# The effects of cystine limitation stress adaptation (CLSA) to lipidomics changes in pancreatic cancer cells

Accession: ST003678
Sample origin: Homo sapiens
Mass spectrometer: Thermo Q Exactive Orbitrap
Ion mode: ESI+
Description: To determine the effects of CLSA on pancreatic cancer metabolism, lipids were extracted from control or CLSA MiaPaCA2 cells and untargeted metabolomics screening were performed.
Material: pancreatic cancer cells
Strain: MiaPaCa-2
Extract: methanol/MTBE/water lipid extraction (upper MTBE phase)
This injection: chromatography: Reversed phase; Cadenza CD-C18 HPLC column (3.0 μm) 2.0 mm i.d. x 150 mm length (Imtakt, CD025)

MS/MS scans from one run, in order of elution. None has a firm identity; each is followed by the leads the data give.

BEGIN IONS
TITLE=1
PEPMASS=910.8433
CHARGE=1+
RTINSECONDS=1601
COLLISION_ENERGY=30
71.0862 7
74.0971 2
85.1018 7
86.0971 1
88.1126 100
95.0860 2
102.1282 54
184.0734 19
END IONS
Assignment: Low-mass fragments fit 102.1282 C6H16N+, 88.1126 C5H14N+, 71.0862 C5H11+. Formula: undetermined. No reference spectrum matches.

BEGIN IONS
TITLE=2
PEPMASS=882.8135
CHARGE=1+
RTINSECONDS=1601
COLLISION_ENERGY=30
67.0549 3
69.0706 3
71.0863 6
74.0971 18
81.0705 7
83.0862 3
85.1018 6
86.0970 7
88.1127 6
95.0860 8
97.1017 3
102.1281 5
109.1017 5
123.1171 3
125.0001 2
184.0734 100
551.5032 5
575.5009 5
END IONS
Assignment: Low-mass fragments fit 95.0860 C7H11+, 86.0970 C5H12N+, 74.0971 C4H12N+. Formula: undetermined. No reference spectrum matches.

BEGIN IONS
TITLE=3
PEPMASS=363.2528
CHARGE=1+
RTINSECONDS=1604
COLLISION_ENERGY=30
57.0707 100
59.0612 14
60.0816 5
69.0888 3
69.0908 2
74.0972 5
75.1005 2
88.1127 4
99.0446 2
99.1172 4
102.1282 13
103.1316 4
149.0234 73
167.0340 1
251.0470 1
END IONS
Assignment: Ion formula probably C22H35O4+. This spectrum alone may not be enough to confirm it. Confidence 0.71.
Possible structures for C22H34O4 [M+H]+ (probability): Diisoheptyl phthalate, CC(C)CCCCOC(=O)c1ccccc1C(=O)OCCCCC(C)C (0.18); Diheptyl phthalate, CCCCCCCOC(=O)c1ccccc1C(=O)OCCCCCCC (0.10); none of these (0.72)

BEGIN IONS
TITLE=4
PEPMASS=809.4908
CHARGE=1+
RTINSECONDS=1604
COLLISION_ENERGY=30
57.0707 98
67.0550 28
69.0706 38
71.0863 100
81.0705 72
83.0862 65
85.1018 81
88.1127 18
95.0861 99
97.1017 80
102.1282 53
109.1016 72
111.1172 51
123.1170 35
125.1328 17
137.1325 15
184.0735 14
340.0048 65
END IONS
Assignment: Low-mass fragments fit 95.0861 C7H11+, 85.1018 C6H13+, 71.0863 C5H11+. Formula: undetermined. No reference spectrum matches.

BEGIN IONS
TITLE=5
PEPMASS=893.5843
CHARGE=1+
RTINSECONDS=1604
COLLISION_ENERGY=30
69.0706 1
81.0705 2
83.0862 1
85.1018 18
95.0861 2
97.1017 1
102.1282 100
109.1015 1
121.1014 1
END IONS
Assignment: Low-mass fragments fit 102.1282 C6H16N+, 85.1018 C6H13+. Formula: undetermined. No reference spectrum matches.

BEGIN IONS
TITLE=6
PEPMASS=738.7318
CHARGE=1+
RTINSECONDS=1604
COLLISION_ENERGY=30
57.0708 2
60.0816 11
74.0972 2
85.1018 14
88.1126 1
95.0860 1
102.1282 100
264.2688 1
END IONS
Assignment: Low-mass fragments fit 102.1282 C6H16N+, 85.1018 C6H13+, 60.0816 C3H10N+. Candidate ion formulas, none certain: C47H96NO4+ (94% of fragment height). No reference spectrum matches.

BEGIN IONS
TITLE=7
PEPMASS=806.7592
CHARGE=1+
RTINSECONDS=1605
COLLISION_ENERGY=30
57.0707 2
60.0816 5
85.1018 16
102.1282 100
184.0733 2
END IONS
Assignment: Ion formula probably C51H100NO5+. Confidence 0.81.

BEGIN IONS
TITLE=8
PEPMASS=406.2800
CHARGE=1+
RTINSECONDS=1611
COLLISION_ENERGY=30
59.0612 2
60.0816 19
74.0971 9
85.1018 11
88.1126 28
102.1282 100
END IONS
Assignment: Ion formula probably C20H40NO7+. Another ion of the same compound would help confirm this. Confidence 0.74.

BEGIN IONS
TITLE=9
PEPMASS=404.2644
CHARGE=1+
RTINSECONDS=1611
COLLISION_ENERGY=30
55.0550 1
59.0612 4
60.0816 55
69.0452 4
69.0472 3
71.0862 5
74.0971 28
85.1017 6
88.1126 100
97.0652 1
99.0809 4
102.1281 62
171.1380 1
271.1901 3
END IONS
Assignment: Low-mass fragments fit 102.1281 C6H16N+, 88.1126 C5H14N+, 60.0816 C3H10N+. Candidate ion formulas, none certain: C20H38NO7+ (88% of fragment height). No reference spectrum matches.

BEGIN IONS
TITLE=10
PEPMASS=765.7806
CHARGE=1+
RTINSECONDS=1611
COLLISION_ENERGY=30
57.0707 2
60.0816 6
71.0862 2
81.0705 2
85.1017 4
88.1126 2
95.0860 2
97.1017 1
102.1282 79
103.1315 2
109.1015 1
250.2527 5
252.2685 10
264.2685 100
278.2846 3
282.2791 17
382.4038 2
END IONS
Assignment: Fragments: 264.2685 C18H34N+, 102.1282 C6H16N+. C49H101N2O3+; most likely C49H97NO3 as [M+NH4]+. No structure assigned. Confidence 0.77.

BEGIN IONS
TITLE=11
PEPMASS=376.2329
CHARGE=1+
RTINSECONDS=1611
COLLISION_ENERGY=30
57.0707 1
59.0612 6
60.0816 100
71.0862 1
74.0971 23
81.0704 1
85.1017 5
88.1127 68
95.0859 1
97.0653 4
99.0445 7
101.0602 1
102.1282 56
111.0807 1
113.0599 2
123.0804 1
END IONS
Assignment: Ion formula probably C18H34NO7+. This spectrum alone may not be enough to confirm it. Confidence 0.78.

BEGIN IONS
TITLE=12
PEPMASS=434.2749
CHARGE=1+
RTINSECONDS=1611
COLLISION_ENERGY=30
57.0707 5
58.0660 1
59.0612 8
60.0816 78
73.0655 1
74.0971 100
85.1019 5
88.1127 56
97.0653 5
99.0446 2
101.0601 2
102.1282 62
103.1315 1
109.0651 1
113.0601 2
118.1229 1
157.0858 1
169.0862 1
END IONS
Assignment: Low-mass fragments fit 102.1282 C6H16N+, 74.0971 C4H12N+, 60.0816 C3H10N+. Candidate ion formulas, none certain: C21H40NO8+ (89% of fragment height). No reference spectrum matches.

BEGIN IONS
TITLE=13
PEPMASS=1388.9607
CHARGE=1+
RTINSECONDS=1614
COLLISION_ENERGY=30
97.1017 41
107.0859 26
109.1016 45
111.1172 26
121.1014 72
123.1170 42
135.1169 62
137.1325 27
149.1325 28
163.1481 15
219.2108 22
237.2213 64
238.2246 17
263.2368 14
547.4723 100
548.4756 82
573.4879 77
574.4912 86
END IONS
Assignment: Low-mass fragments fit 135.1169 C10H15+, 121.1014 C9H13+, 109.1016 C8H13+. Formula: undetermined. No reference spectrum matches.

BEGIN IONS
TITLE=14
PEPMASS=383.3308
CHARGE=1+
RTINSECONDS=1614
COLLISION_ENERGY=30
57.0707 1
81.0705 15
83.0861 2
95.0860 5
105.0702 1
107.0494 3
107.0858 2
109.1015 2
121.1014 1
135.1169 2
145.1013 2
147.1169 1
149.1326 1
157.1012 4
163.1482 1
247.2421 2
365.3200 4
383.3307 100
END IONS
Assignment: Mass differences fit H2O to 365.3200. Tentatively 3,5-cholestadien-7-one, CC(C)CCCC(C)C1CCC2C3C(=O)C=C4C=CCCC4(C)C3CCC12C or a related isomer (C27H42O, [M+H]+). Likely class: Steroids and steroid derivatives. Confidence 0.51.
Possible structures for C27H42O [M+H]+ (probability): 3,5-cholestadien-7-one, CC(C)CCCC(C)C1CCC2C3C(=O)C=C4C=CCCC4(C)C3CCC12C (0.23); CC(C)CCCC(C)C1CCC2C3=CC=C4CC(=O)CCC4(C)C3CCC21C (0.20); CC(C)CCCC(C)C1CCC2C3=CC(=O)C4CC=CCC4(C)C3CCC21C (0.06); none of these (0.51)

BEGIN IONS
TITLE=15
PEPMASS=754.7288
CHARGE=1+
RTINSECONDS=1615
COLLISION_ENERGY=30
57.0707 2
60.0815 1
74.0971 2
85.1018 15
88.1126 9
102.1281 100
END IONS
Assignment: Ion formula probably C47H96NO5+. Confidence 0.68.
